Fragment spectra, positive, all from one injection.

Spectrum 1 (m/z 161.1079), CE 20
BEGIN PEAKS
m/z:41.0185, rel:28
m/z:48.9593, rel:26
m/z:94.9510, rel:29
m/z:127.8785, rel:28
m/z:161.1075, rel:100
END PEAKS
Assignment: Ion formula probably C10H13N2+. This scan alone may not settle the call.

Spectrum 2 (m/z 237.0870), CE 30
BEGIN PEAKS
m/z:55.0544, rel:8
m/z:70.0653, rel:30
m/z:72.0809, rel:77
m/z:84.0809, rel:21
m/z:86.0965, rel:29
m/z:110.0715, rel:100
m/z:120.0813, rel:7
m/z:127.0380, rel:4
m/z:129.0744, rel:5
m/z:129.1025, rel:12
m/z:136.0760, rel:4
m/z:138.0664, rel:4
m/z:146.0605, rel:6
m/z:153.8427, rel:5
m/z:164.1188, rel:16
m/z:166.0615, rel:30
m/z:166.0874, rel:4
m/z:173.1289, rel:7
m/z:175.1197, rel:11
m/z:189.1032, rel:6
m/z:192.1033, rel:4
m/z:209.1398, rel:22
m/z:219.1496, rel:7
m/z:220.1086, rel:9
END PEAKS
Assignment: Ion formula C11H13N2O4+; adduct and structure open. This scan alone may not settle the call.

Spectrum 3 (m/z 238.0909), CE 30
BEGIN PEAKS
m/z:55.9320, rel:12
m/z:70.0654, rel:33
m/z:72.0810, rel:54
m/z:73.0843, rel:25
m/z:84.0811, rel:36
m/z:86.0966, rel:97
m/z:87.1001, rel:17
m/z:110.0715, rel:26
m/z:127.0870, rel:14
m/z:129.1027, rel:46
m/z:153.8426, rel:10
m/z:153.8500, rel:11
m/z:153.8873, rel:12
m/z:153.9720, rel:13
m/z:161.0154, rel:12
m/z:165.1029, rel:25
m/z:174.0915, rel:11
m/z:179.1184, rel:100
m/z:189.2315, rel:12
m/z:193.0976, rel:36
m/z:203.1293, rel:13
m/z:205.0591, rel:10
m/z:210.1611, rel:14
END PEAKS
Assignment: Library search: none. Formula: undetermined. Small ions: 110.0715 C5H8N3+, 86.0966 C5H12N+, 84.0811 C5H10N+, 72.0810 C4H10N+, 70.0654 C4H8N+. Often a marker: 110.0715 (histidine immonium), 86.0966 (leucine or isoleucine immonium), 84.0811 (lysine or pipecolate immonium); isomers are possible.

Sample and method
Sample origin: Bacteroides uniformis
MS platform: Thermo Orbitrap Exploris 480
Study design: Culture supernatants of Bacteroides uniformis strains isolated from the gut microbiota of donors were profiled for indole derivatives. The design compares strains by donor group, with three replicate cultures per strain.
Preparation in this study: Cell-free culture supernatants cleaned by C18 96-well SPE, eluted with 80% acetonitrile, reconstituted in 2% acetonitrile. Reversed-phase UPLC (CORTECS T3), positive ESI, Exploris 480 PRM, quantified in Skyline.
Medium: tryptic soy broth
Strain: strain B6
Material: culture supernatant
Sample: sample source: Human gut bacteria
Dataset: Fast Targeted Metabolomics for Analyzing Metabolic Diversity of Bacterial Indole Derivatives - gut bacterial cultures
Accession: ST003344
